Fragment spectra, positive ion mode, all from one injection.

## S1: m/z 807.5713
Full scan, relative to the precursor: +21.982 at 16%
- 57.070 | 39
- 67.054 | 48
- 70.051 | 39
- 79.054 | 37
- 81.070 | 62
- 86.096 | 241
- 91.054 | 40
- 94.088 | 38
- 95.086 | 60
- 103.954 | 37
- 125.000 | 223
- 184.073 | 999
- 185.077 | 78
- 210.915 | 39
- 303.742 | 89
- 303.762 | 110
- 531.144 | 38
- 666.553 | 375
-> Ion formula C46H81NO8P+; adduct and structure open. Likely class: Glycerophospholipids. What was isolated is the M+1 isotope of that ion. tR 12.4 min. CE 40.

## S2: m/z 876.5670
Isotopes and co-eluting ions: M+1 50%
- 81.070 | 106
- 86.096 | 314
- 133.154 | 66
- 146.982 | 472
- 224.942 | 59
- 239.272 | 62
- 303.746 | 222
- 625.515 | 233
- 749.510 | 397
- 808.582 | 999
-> Low-mass fragments fit 86.096 C5H12N+, 81.070 C6H9+. Commonly read as 86.096 (leucine or isoleucine immonium), though other structures fit. tR 12.4 min. CE 40.

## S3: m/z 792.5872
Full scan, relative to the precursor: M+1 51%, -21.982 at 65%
- 57.070 | 34
- 60.081 | 31
- 67.054 | 38
- 71.086 | 30
- 79.054 | 34
- 81.070 | 42 "C6H9+"
- 86.096 | 197 "C5H12N+"
- 91.054 | 59 "C7H7+"
- 95.086 | 39
- 104.107 | 27
- 125.000 | 164
- 164.008 | 45
- 184.073 | 999
- 303.753 | 38
- 341.303 | 31
- 651.532 | 387
- 749.496 | 30
- 792.587 | 30 "C46H83NO7P+ (precursor)"
-> Probably PC O-38:6, C46H82NO7P, as [M+H]+. tR 12.2 min. CE 40.

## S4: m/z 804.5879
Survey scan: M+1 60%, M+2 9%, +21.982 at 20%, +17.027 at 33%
- 60.081 | 45 "C3H10N+"
- 71.073 | 23
- 86.096 | 229 "C5H12N+"
- 98.984 | 25
- 125.000 | 156
- 184.073 | 999
- 804.596 | 37 "C47H83NO7P+ (precursor)"
-> Ion formula probably C47H83NO7P+. tR 12.0 min. CE 40.

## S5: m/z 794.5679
- 60.081 | 27
- 67.054 | 25
- 81.070 | 23
- 86.096 | 193 "C5H12N+"
- 91.054 | 23
- 98.984 | 23
- 125.000 | 153
- 184.073 | 999
- 303.759 | 31
- 653.550 | 170 "C43H73O4+"
-> Ion formula probably C45H81NO8P+. The spectrum may be mixed. tR 12.3 min. CE 40.

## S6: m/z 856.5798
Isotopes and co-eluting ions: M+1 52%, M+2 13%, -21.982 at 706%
- 59.893 | 67
- 67.054 | 66 "C5H7+"
- 71.073 | 90
- 86.096 | 501 "C5H12N+"
- 91.054 | 85 "C7H7+"
- 105.070 | 72 "C8H9+"
- 146.982 | 437 "C2H5NaO4P+"
- 184.074 | 128
- 303.744 | 176
- 303.764 | 108
- 313.927 | 82
- 549.424 | 70
- 564.724 | 72
- 620.826 | 67
- 651.532 | 82
- 673.515 | 999
- 797.507 | 912 "C45H75NaO8P+"
- 856.582 | 572 "C48H84NNaO8P+ (precursor)"
-> C48H84NNaO8P+; most likely C48H84NO8P as [M+Na]+. No structure assigned. tR 12.0 min. CE 40.

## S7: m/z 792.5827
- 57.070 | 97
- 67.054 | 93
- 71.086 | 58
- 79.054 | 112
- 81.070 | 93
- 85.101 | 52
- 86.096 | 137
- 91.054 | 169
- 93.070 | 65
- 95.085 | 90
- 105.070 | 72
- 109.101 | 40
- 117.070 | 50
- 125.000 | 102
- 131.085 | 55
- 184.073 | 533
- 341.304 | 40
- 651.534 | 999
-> Low-mass fragments fit 131.085 C10H11+, 105.070 C8H9+, 95.085 C7H11+, 93.070 C7H9+, 91.054 C7H7+, 86.096 C5H12N+, 85.101 C6H13+, 81.070 C6H9+, 79.054 C6H7+, 71.086 C5H11+, 67.054 C5H7+, 57.070 C4H9+. Commonly read as 91.054 (benzyl or tropylium), though other structures fit. The spectrum may be mixed. tR 12.0 min. CE 40.

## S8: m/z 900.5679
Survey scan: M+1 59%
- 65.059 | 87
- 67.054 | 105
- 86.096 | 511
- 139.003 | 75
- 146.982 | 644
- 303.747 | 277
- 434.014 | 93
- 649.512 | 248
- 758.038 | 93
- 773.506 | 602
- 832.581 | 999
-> Low-mass fragments fit 86.096 C5H12N+, 67.054 C5H7+. Commonly read as 86.096 (leucine or isoleucine immonium), though other structures fit. tR 12.2 min. CE 40.

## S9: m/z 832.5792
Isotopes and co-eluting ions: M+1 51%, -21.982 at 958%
- 67.054 | 91 "C5H7+"
- 69.070 | 69 "C5H9+"
- 71.073 | 147
- 71.086 | 108 "C5H11+"
- 79.054 | 62 "C6H7+"
- 81.070 | 61 "C6H9+"
- 86.096 | 523 "C5H12N+"
- 91.054 | 190 "C7H7+"
- 91.057 | 63
- 95.086 | 78 "C7H11+"
- 119.086 | 83 "C9H11+"
- 146.982 | 691 "C2H5NaO4P+"
- 303.761 | 171
- 582.579 | 60 "C37H76NO3+"
- 649.516 | 999
- 704.996 | 66
- 773.508 | 893 "C43H75NaO8P+"
- 832.581 | 669 "C46H84NNaO8P+ (precursor)"
-> Ion formula probably C46H84NNaO8P+. tR 12.3 min. CE 40.

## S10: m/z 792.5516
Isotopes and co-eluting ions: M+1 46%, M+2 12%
- 57.070 | 46 "C4H9+"
- 60.081 | 40 "C3H10N+"
- 67.054 | 53 "C5H7+"
- 71.086 | 30
- 79.054 | 46 "C6H7+"
- 81.070 | 44 "C6H9+"
- 86.096 | 242 "C5H12N+"
- 91.054 | 86 "C7H7+"
- 93.070 | 39
- 95.085 | 34
- 98.984 | 38
- 105.070 | 29
- 109.101 | 26
- 125.000 | 186
- 184.073 | 999
- 303.757 | 40
- 341.304 | 26
- 651.533 | 414 "C43H71O4+"
-> Ion formula probably C45H79NO8P+. Likely class: Glycerophospholipids. tR 12.1 min. CE 40.

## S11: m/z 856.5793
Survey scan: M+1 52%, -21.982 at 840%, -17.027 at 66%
- 67.054 | 113 "C5H7+"
- 86.096 | 403 "C5H12N+"
- 91.054 | 119 "C7H7+"
- 129.996 | 96
- 146.982 | 350 "C2H5NaO4P+"
- 203.114 | 106
- 218.113 | 101
- 241.730 | 88
- 265.219 | 102
- 287.240 | 98
- 303.744 | 244
- 303.765 | 125
- 313.121 | 91
- 344.258 | 95 "C22H34NO2+"
- 673.515 | 999
- 797.506 | 827 "C45H75NaO8P+"
- 797.935 | 96
- 856.581 | 741 "C48H84NNaO8P+ (precursor)"
-> C48H84NNaO8P+; most likely C48H84NO8P as [M+Na]+. No structure assigned. Likely class: Glycerophospholipids. tR 12.3 min. CE 40.

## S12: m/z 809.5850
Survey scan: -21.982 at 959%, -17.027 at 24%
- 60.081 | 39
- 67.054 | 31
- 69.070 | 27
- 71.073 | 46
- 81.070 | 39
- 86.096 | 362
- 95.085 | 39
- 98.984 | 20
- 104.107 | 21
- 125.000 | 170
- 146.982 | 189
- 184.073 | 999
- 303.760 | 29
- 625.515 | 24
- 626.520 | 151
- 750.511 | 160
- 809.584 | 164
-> Ion formula probably C44H84NNaO8P+. Likely class: Glycerophospholipids. What was isolated is the M+1 isotope of that ion. tR 12.3 min. CE 40.

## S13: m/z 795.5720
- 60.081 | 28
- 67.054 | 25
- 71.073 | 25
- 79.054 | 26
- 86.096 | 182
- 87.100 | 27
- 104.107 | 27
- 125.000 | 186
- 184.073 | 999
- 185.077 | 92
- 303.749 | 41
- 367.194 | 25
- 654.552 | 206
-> Low-mass fragments fit 86.096 C5H12N+. The spectrum may be mixed. tR 12.3 min. CE 40.

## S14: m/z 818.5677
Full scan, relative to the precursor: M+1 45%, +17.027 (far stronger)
- 60.081 | 83 "C3H10N+"
- 67.054 | 133 "C5H7+"
- 79.054 | 89 "C6H7+"
- 81.070 | 86 "C6H9+"
- 86.096 | 180 "C5H12N+"
- 91.054 | 148 "C7H7+"
- 93.070 | 143 "C7H9+"
- 95.085 | 84 "C7H11+"
- 125.000 | 127
- 131.086 | 53 "C10H11+"
- 184.073 | 678
- 256.323 | 53
- 303.740 | 98
- 303.762 | 147
- 320.813 | 60
- 604.526 | 54
- 651.186 | 55
- 677.549 | 999
-> Ion formula C47H81NO8P+; adduct and structure open. Likely class: Glycerophospholipids. tR 12.1 min. CE 40.

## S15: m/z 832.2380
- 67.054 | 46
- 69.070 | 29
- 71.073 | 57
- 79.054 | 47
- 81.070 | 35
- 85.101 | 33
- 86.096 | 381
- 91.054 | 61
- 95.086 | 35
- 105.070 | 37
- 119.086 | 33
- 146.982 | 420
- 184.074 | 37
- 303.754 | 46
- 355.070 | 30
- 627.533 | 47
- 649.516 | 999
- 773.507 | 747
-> Low-mass fragments fit 91.054 C7H7+, 86.096 C5H12N+. The spectrum may be mixed. tR 12.3 min. CE 40.

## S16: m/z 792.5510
- 57.070 | 28
- 60.081 | 32
- 67.054 | 39
- 71.086 | 30
- 79.054 | 30
- 81.070 | 29
- 86.096 | 213 "C5H12N+"
- 91.054 | 57 "C7H7+"
- 93.070 | 29
- 95.086 | 33
- 98.984 | 25
- 125.000 | 161
- 184.073 | 999
- 651.534 | 346 "C43H71O4+"
-> Ion formula probably C45H79NO8P+. Likely class: Glycerophospholipids. The spectrum may be mixed. tR 12.0 min. CE 40.

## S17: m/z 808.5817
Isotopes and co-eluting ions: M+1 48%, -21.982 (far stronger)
- 67.054 | 98 "C5H7+"
- 69.070 | 178 "C5H9+"
- 71.073 | 107
- 79.054 | 61 "C6H7+"
- 81.070 | 128 "C6H9+"
- 83.086 | 99 "C6H11+"
- 86.096 | 643 "C5H12N+"
- 93.070 | 70 "C7H9+"
- 95.086 | 153 "C7H11+"
- 109.101 | 65 "C8H13+"
- 125.000 | 87
- 146.982 | 978 "C2H5NaO4P+"
- 184.073 | 601
- 303.762 | 117
- 603.535 | 180
- 625.515 | 999
- 749.507 | 922 "C41H75NaO8P+"
- 808.581 | 981 "C44H84NNaO8P+ (precursor)"
-> C44H84NNaO8P+; most likely C44H84NO8P as [M+Na]+. No structure assigned. tR 12.3 min. CE 40.

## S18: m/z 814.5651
- 57.070 | 81 "C4H9+"
- 67.054 | 84 "C5H7+"
- 71.085 | 51 "C5H11+"
- 79.054 | 76 "C6H7+"
- 81.070 | 60 "C6H9+"
- 85.101 | 50 "C6H13+"
- 91.054 | 125 "C7H7+"
- 93.070 | 55 "C7H9+"
- 95.085 | 82 "C7H11+"
- 117.070 | 45 "C9H9+"
- 120.966 | 608
- 131.085 | 48 "C10H11+"
- 164.008 | 580 "C2H8NNaO4P+"
- 303.752 | 50
- 651.534 | 123
- 673.515 | 999
- 691.526 | 45
- 771.492 | 534
-> A weak lead: PC O-38:6, C46H82NO7P, [M+Na]+. This scan alone may not settle the call. The spectrum may be mixed. tR 12.0 min. CE 40.

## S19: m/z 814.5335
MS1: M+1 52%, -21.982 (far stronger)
- 57.070 | 98 "C4H9+"
- 67.054 | 143 "C5H7+"
- 71.086 | 96 "C5H11+"
- 79.054 | 106 "C6H7+"
- 81.070 | 148 "C6H9+"
- 85.101 | 84 "C6H13+"
- 91.054 | 163 "C7H7+"
- 93.070 | 85 "C7H9+"
- 95.086 | 106 "C7H11+"
- 105.070 | 102 "C8H9+"
- 109.101 | 77 "C8H13+"
- 120.966 | 841
- 164.008 | 617 "C2H8NNaO4P+"
- 303.763 | 98
- 651.531 | 137
- 673.515 | 999
- 771.491 | 607 "C43H73NaO8P+"
- 814.534 | 469 "C45H78NNaO8P+ (precursor)"
-> Ion formula C45H78NNaO8P+; adduct and structure open. Likely class: Glycerophospholipids. tR 12.0 min. CE 40.

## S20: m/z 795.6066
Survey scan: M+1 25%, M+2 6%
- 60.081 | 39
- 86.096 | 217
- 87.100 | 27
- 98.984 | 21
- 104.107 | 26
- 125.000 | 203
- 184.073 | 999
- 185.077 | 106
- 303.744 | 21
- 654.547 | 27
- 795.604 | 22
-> Probably PC O-38:5, C46H84NO7P, as [M+H]+. What was isolated is the M+1 isotope of that ion. tR 12.1 min. CE 40.

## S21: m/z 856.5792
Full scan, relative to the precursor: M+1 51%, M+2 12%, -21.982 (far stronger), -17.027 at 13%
- 67.054 | 97 "C5H7+"
- 71.073 | 132
- 79.054 | 76 "C6H7+"
- 86.096 | 516 "C5H12N+"
- 91.054 | 118 "C7H7+"
- 95.086 | 72 "C7H11+"
- 145.101 | 64 "C11H13+"
- 146.982 | 561 "C2H5NaO4P+"
- 156.993 | 56
- 184.073 | 87
- 207.093 | 58
- 303.746 | 235
- 472.421 | 62
- 673.515 | 999
- 797.507 | 822 "C45H75NaO8P+"
- 856.580 | 442 "C48H84NNaO8P+ (precursor)"
-> C48H84NNaO8P+; most likely C48H84NO8P as [M+Na]+. No structure assigned. Likely class: Glycerophospholipids. tR 12.2 min. CE 40.

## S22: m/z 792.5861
- 57.070 | 115 "C4H9+"
- 67.054 | 152 "C5H7+"
- 69.070 | 53 "C5H9+"
- 71.086 | 73 "C5H11+"
- 79.054 | 121 "C6H7+"
- 81.070 | 138 "C6H9+"
- 85.101 | 53 "C6H13+"
- 86.096 | 74 "C5H12N+"
- 91.054 | 234 "C7H7+"
- 93.070 | 108 "C7H9+"
- 95.049 | 61 "C6H7O+"
- 95.086 | 100 "C7H11+"
- 105.070 | 119 "C8H9+"
- 117.070 | 80 "C9H9+"
- 125.000 | 60
- 131.085 | 81 "C10H11+"
- 184.073 | 212
- 651.534 | 999
-> A weak lead: PC O-38:6, C46H82NO7P, [M+H]+. The spectrum may be mixed. tR 12.1 min. CE 40.

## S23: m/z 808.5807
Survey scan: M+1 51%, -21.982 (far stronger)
- 57.070 | 105 "C4H9+"
- 67.054 | 152 "C5H7+"
- 69.070 | 69 "C5H9+"
- 71.073 | 175
- 71.086 | 109 "C5H11+"
- 79.054 | 69 "C6H7+"
- 81.070 | 230 "C6H9+"
- 83.085 | 80 "C6H11+"
- 86.096 | 762 "C5H12N+"
- 95.086 | 202 "C7H11+"
- 109.101 | 74 "C8H13+"
- 146.982 | 999 "C2H5NaO4P+"
- 184.074 | 283
- 303.760 | 104
- 603.533 | 120
- 625.516 | 799
- 749.506 | 828 "C41H75NaO8P+"
- 808.581 | 804 "C44H84NNaO8P+ (precursor)"
-> C44H84NNaO8P+; most likely C44H84NO8P as [M+Na]+. No structure assigned. Likely class: Glycerophospholipids. tR 12.4 min. CE 40.

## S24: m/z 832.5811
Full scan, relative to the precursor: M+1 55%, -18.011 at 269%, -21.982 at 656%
- 71.073 | 35
- 81.070 | 48 "C6H9+"
- 82.102 | 30
- 86.096 | 365 "C5H12N+"
- 92.017 | 30
- 93.070 | 38
- 125.000 | 195
- 146.982 | 144 "C2H5NaO4P+"
- 184.073 | 999
- 303.746 | 83
- 368.197 | 43
- 448.139 | 40
- 461.173 | 30
- 584.784 | 29
- 649.515 | 155
- 764.555 | 33
- 773.505 | 149 "C43H75NaO8P+"
- 832.583 | 140 "C46H84NNaO8P+ (precursor)"
-> Ion formula probably C46H84NNaO8P+. Likely class: Glycerophospholipids. tR 12.0 min. CE 40.

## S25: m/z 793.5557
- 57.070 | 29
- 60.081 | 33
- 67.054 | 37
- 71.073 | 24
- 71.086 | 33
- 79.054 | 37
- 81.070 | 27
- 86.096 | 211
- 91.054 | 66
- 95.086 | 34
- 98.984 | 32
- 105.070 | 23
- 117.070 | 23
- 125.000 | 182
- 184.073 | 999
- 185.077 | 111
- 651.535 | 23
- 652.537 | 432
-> Ion formula probably C45H79NO8P+. What was isolated is the M+1 isotope of that ion. The spectrum may be mixed. tR 12.0 min. CE 40.

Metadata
Sample origin: Homo sapiens
Mass spectrometer: Thermo Q Exactive HF-X Orbitrap
Method: reversed phase C18, positive mode
Material: monocytes (cultured cells)
Treatment: beta-glucan
Run details: sample source: Cultured cells; chromatography: Reversed phase; ACQUITY UPLC BEH C18 (100 x 2.1mm,1.7um)
Study: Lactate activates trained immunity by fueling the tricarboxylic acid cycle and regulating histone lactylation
